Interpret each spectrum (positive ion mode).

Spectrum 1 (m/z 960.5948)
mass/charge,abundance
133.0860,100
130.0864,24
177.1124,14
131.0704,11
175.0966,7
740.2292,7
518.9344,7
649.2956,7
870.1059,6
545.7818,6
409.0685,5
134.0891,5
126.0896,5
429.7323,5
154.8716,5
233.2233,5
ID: Ion formula probably C42H90NO22+. Confidence 0.89. RT 219 s.
Annotated peaks: 131.0704: C6H11O3+; 133.0860: C6H13O3+; 175.0966: C8H15O4+; 177.1124: C8H17O4+

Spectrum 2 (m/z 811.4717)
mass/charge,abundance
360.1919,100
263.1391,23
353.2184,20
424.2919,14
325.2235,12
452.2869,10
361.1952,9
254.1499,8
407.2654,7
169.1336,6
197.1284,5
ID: Ion formula probably C41H63N8O9+. Confidence 0.76. RT 223 s.
Annotated peaks: 169.1336: C9H17N2O+; 197.1284: C10H17N2O2+; 254.1499: C12H20N3O3+; 263.1391: C14H19N2O3+; 360.1919: C19H26N3O4+

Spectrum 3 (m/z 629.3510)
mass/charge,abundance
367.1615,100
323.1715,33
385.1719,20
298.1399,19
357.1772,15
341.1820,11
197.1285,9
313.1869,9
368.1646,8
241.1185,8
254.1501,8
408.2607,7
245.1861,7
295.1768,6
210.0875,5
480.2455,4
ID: Ion formula probably C28H49N6O10+. Confidence 0.65. RT 224 s.
Annotated peaks: 197.1285: C10H17N2O2+; 210.0875: C9H12N3O3+; 241.1185: C11H17N2O4+; 245.1861: C12H25N2O3+; 254.1501: C12H20N3O3+; 295.1768: C14H23N4O3+; 298.1399: C13H20N3O5+; 385.1719: C16H25N4O7+; 480.2455: C22H34N5O7+ loss of C6H15NO3

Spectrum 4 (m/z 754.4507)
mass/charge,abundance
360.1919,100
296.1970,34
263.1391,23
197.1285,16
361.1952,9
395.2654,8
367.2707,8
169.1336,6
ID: Likely formula C39H59N7O8 ([M+H]+, ion C39H60N7O8+). Confidence 0.88. RT 225 s.
Ranked candidates for C39H59N7O8 [M+H]+: CC(C)C(N)C(=O)N1CCCC1C(=O)NC(C(=O)NC(C(=O)N1CCCC1C(=O)N1CCCC1C(=O)NC(Cc1ccccc1)C(=O)O)C(C)C)C(C)C (in silico), p=12%; other, p=88%
Annotated peaks: 169.1336: C9H17N2O+; 197.1285: C10H17N2O2+; 263.1391: C14H19N2O3+; 296.1970: C15H26N3O3+; 360.1919: C19H26N3O4+

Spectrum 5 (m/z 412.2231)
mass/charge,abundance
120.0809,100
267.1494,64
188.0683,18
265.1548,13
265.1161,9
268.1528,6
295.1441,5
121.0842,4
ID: [M+H]+ of C23H29N3O4; probably Phe-Phe-Val, CC(C)C(NC(=O)C(Cc1ccccc1)NC(=O)C(N)Cc1ccccc1)C(=O)O or a near isomer. Class: Carboxylic acids and derivatives. Confidence 0.73. RT 225 s.
Ranked candidates for C23H29N3O4 [M+H]+: Phe-Phe-Val, CC(C)C(NC(=O)C(Cc1ccccc1)NC(=O)C(N)Cc1ccccc1)C(=O)O, p=73%; other, p=27%
Annotated peaks: 120.0809: C8H10N+; 265.1548: C14H21N2O3+ loss of C9H9NO; 267.1494: C17H19N2O+ loss of C6H11NO3; 295.1441: C18H19N2O2+ loss of C5H11NO2

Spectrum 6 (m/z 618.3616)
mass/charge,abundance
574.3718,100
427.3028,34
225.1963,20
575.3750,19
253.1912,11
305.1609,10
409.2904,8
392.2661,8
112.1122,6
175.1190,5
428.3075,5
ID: Likely formula C30H47N7O7 ([M+H]+, ion C30H48N7O7+). Confidence 0.70. RT 229 s.
Annotated peaks: 112.1122: C7H14N+; 175.1190: C6H15N4O2+; 225.1963: C13H25N2O+; 253.1912: C14H25N2O2+; 409.2904: C19H41N2O7+; 427.3028: C20H39N6O4+ loss of C10H9NO3; 574.3718: C29H48N7O5+ loss of CO2

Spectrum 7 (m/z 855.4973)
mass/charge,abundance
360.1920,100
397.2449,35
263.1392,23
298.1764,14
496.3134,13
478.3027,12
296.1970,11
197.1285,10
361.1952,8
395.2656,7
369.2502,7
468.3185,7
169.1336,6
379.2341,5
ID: Tentatively CC(C)C(NC(=O)C(NC(=O)C1CCCN1C(=O)C(N)C(C)O)C(C)C)C(=O)NC(C(=O)N1CCCC1C(=O)N1CCCC1C(=O)NC(Cc1ccccc1)C(=O)O)C(C)C or a related isomer (C43H66N8O10, [M+H]+). Confidence 0.63. RT 231 s.
Ranked candidates for C43H66N8O10 [M+H]+: CC(C)C(NC(=O)C(NC(=O)C1CCCN1C(=O)C(N)C(C)O)C(C)C)C(=O)NC(C(=O)N1CCCC1C(=O)N1CCCC1C(=O)NC(Cc1ccccc1)C(=O)O)C(C)C, p=63%; other, p=37%
Annotated peaks: 169.1336: C9H17N2O+; 197.1285: C10H17N2O2+; 263.1392: C14H19N2O3+; 296.1970: C15H26N3O3+; 298.1764: C14H24N3O4+

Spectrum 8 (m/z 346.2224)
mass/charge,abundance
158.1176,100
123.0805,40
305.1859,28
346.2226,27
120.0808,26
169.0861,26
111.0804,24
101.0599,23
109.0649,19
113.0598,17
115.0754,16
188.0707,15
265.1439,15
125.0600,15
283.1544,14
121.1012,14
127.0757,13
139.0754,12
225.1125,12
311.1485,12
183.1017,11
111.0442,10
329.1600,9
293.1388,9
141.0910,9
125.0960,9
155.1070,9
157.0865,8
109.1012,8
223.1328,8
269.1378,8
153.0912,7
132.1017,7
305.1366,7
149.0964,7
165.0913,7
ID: Ion formula probably C17H32NO6+. Confidence 0.56. RT 234 s.
Annotated peaks: 101.0599: C5H9O2+; 109.0649: C7H9O+; 109.1012: C8H13+; 111.0442: C6H7O2+; 111.0804: C7H11O+; 113.0598: C6H9O2+; 115.0754: C6H11O2+; 120.0808: C8H10N+; 121.1012: C9H13+; 123.0805: C8H11O+; 125.0600: C7H9O2+; 125.0960: C8H13O+; 127.0757: C7H11O2+; 132.1017: C6H14NO2+; 139.0754: C8H11O2+; 141.0910: C8H13O2+; 149.0964: C10H13O+ loss of C7H19NO5; 153.0912: C9H13O2+ loss of C8H19NO4; 155.1070: C9H15O2+ loss of C8H17NO4; 157.0865: C8H13O3+ loss of C9H19NO3; 158.1176: C8H16NO2+ loss of C9H16O4; 165.0913: C10H13O2+ loss of C7H19NO4; 169.0861: C9H13O3+ loss of C8H19NO3; 183.1017: C10H15O3+ loss of C7H17NO3; 188.0707: C11H10NO2+ loss of C6H22O4; 265.1439: C15H21O4+ loss of C2H11NO2; 269.1378: C14H21O5+ loss of C3H11NO; 283.1544: C15H23O5+ loss of C2H9NO; 346.2226: C17H32NO6+ (precursor)

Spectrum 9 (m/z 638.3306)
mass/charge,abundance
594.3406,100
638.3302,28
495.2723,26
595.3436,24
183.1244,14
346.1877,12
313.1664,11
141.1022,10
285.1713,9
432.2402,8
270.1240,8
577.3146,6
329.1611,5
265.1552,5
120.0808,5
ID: Ion formula probably C32H44N7O7+. Confidence 0.69. RT 235 s.
Annotated peaks: 120.0808: C8H10N+; 141.1022: C7H13N2O+; 183.1244: C8H15N4O+; 265.1552: C14H21N2O3+; 270.1240: C15H16N3O2+; 285.1713: C16H21N4O+; 313.1664: C17H21N4O2+; 432.2402: C25H30N5O2+; 495.2723: C26H35N6O4+ loss of C6H9NO3; 577.3146: C31H41N6O5+ loss of CH3NO2; 594.3406: C31H44N7O5+ loss of CO2; 638.3302: C32H44N7O7+ (precursor)

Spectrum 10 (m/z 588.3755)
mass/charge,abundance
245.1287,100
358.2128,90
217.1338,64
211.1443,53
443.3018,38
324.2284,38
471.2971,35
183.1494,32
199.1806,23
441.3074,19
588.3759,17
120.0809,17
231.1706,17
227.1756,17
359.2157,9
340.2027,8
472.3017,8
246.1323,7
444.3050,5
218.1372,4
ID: Tentatively CCC(C)C(NC(=O)C1CCCN1C(=O)C(N)Cc1ccccc1)C(=O)NC(CC(C)C)C(=O)NC(C(=O)O)C(C)C or a related isomer (C31H49N5O6, [M+H]+). Confidence 0.52. RT 236 s.
Ranked candidates for C31H49N5O6 [M+H]+: CCC(C)C(NC(=O)C(NC(=O)C1CCCN1C(=O)C(N)Cc1ccccc1)C(C)CC)C(=O)NC(C(=O)O)C(C)C, p=15%; CCC(C)C(NC(=O)C1CCCN1C(=O)C(N)Cc1ccccc1)C(=O)NC(CC(C)C)C(=O)NC(C(=O)O)C(C)C, p=4%; other, p=81%
Annotated peaks: 120.0809: C8H10N+; 183.1494: C10H19N2O+; 199.1806: C11H23N2O+; 211.1443: C11H19N2O2+; 217.1338: C13H17N2O+; 227.1756: C12H23N2O2+; 231.1706: C11H23N2O3+; 245.1287: C14H17N2O2+; 324.2284: C17H30N3O3+; 340.2027: C20H26N3O2+; 358.2128: C20H28N3O3+; 441.3074: C22H41N4O5+ loss of C9H9NO; 443.3018: C25H39N4O3+ loss of C6H11NO3; 471.2971: C26H39N4O4+ loss of C5H11NO2; 588.3759: C31H50N5O6+ (precursor)

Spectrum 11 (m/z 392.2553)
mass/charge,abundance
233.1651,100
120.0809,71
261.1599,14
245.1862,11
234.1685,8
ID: Tentatively Phe-Leu-Leu, CC(C)CC(NC(=O)C(CC(C)C)NC(=O)C(N)Cc1ccccc1)C(=O)O or a related isomer (C21H33N3O4, [M+H]+). Confidence 0.53. RT 241 s.
Ranked candidates for C21H33N3O4 [M+H]+: Phe-Leu-Leu, CC(C)CC(NC(=O)C(CC(C)C)NC(=O)C(N)Cc1ccccc1)C(=O)O, p=34%; Phe-Leu-Ile, CCC(C)C(NC(=O)C(CC(C)C)NC(=O)C(N)Cc1ccccc1)C(=O)O, p=14%; Phe-Ile-Leu, CCC(C)C(NC(=O)C(N)Cc1ccccc1)C(=O)NC(CC(C)C)C(=O)O, p=8%; Phe-Ile-Ile, CCC(C)C(NC(=O)C(NC(=O)C(N)Cc1ccccc1)C(C)CC)C(=O)O, p=5%; other, p=39%
Annotated peaks: 120.0809: C8H10N+; 233.1651: C14H21N2O+ loss of C7H13NO3; 245.1862: C12H25N2O3+ loss of C9H9NO; 261.1599: C15H21N2O2+ loss of C6H13NO2

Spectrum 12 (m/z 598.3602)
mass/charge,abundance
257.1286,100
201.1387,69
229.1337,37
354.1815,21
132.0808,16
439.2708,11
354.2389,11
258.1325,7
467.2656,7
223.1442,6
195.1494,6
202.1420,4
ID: Likely formula C32H47N5O6 ([M+H]+, ion C32H48N5O6+). Confidence 0.79. RT 254 s.
Annotated peaks: 132.0808: C9H10N+; 195.1494: C11H19N2O+; 201.1387: C13H17N2+; 223.1442: C12H19N2O2+; 229.1337: C14H17N2O+; 257.1286: C15H17N2O2+; 354.1815: C20H24N3O3+; 354.2389: C18H32N3O4+; 439.2708: C25H35N4O3+ loss of C7H13NO3; 467.2656: C26H35N4O4+ loss of C6H13NO2

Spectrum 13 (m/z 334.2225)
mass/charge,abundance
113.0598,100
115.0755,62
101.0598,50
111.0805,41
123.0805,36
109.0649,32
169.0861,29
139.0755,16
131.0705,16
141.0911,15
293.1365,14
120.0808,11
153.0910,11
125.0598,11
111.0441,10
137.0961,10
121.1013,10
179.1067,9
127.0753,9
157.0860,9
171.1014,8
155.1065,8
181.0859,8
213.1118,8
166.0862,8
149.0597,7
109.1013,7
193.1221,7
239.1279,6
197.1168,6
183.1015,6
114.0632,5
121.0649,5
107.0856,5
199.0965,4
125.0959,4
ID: Likely formula C16H28O6 ([M+NH4]+, ion C16H32NO6+). Confidence 0.86. RT 254 s.
Annotated peaks: 101.0598: C5H9O2+; 107.0856: C8H11+; 109.0649: C7H9O+; 109.1013: C8H13+; 111.0441: C6H7O2+; 111.0805: C7H11O+; 113.0598: C6H9O2+; 115.0755: C6H11O2+; 121.0649: C8H9O+; 121.1013: C9H13+; 123.0805: C8H11O+; 125.0598: C7H9O2+; 125.0959: C8H13O+; 127.0753: C7H11O2+; 131.0705: C6H11O3+; 137.0961: C9H13O+ loss of C7H19NO5; 139.0755: C8H11O2+ loss of C8H21NO4; 141.0911: C8H13O2+ loss of C8H19NO4; 149.0597: C9H9O2+ loss of C7H23NO4; 153.0910: C9H13O2+ loss of C7H19NO4; 155.1065: C9H15O2+ loss of C7H17NO4; 157.0860: C8H13O3+ loss of C8H19NO3; 166.0862: C9H12NO2+ loss of C7H20O4; 169.0861: C9H13O3+ loss of C7H19NO3; 171.1014: C9H15O3+ loss of C7H17NO3; 179.1067: C11H15O2+ loss of C5H17NO4; 181.0859: C10H13O3+ loss of C6H19NO3; 183.1015: C10H15O3+ loss of C6H17NO3; 239.1279: C13H19O4+ loss of C3H13NO2

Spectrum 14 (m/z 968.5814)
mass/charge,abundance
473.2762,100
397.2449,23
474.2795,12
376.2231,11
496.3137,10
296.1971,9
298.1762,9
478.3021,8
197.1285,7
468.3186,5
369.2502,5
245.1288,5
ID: Tentatively CC(C)CC(NC(=O)C(Cc1ccccc1)NC(=O)C1CCCN1C(=O)C1CCCN1C(=O)C(NC(=O)C(NC(=O)C(NC(=O)C1CCCN1C(=O)C(N)C(C)O)C(C)C)C(C)C)C(C)C)C(=O)O or a related isomer (C49H77N9O11, [M+H]+). Class: Polypeptides. Confidence 0.51. RT 261 s.
Ranked candidates for C49H77N9O11 [M+H]+: CC(C)CC(NC(=O)C(Cc1ccccc1)NC(=O)C1CCCN1C(=O)C1CCCN1C(=O)C(NC(=O)C(NC(=O)C(NC(=O)C1CCCN1C(=O)C(N)C(C)O)C(C)C)C(C)C)C(C)C)C(=O)O, p=38%; other, p=62%
Annotated peaks: 197.1285: C10H17N2O2+; 245.1288: C14H17N2O2+; 296.1971: C15H26N3O3+; 298.1762: C14H24N3O4+; 376.2231: C20H30N3O4+

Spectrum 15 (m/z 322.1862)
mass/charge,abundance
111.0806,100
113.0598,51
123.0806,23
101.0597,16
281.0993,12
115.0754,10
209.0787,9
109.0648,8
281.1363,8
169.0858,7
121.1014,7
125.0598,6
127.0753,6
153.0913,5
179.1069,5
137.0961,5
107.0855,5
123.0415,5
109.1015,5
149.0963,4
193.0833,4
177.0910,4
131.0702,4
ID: Likely formula C14H24O7 ([M+NH4]+, ion C14H28NO7+). Confidence 0.88. RT 280 s.
Annotated peaks: 101.0597: C5H9O2+; 107.0855: C8H11+; 109.0648: C7H9O+; 109.1015: C8H13+; 111.0806: C7H11O+; 113.0598: C6H9O2+; 115.0754: C6H11O2+; 121.1014: C9H13+; 123.0806: C8H11O+ loss of C6H17NO6; 125.0598: C7H9O2+ loss of C7H19NO5; 127.0753: C7H11O2+ loss of C7H17NO5; 131.0702: C6H11O3+ loss of C8H17NO4; 137.0961: C9H13O+ loss of C5H15NO6; 149.0963: C10H13O+ loss of C4H15NO6; 153.0913: C9H13O2+ loss of C5H15NO5; 169.0858: C9H13O3+ loss of C5H15NO4; 177.0910: C11H13O2+ loss of C3H15NO5; 179.1069: C11H15O2+ loss of C3H13NO5

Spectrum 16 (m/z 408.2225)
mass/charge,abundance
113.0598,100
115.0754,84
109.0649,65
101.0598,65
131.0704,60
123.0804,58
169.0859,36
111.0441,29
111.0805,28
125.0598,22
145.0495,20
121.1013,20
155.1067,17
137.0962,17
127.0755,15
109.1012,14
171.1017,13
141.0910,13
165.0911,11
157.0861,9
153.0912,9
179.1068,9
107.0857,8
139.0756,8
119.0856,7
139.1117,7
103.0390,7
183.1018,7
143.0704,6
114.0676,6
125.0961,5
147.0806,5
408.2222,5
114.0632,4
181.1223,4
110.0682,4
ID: Likely formula C18H30O9 ([M+NH4]+, ion C18H34NO9+). Confidence 0.76. RT 282 s.
Annotated peaks: 101.0598: C5H9O2+; 103.0390: C4H7O3+; 107.0857: C8H11+; 109.0649: C7H9O+; 109.1012: C8H13+; 111.0441: C6H7O2+; 111.0805: C7H11O+; 113.0598: C6H9O2+; 115.0754: C6H11O2+; 119.0856: C9H11+; 121.1013: C9H13+; 123.0804: C8H11O+; 125.0598: C7H9O2+; 125.0961: C8H13O+; 127.0755: C7H11O2+; 131.0704: C6H11O3+; 137.0962: C9H13O+; 139.0756: C8H11O2+; 139.1117: C9H15O+; 141.0910: C8H13O2+; 143.0704: C7H11O3+; 145.0495: C6H9O4+; 147.0806: C10H11O+; 153.0912: C9H13O2+; 155.1067: C9H15O2+; 157.0861: C8H13O3+; 165.0911: C10H13O2+; 169.0859: C9H13O3+; 171.1017: C9H15O3+; 179.1068: C11H15O2+; 181.1223: C11H17O2+; 183.1018: C10H15O3+; 408.2222: C18H34NO9+ (precursor)

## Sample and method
Source: Pseudomonas sp. OV221
Mass spectrometer: Q Exactive
Sample metadata: method: C18 reverse phase, positive mode, Q Exactive; material: culture supernatant; medium: R2A; extract: methanol-water (1:1); strain: Pseudomonas sp. OV221
Study: Populus trees 153 microbial isolates
MassIVE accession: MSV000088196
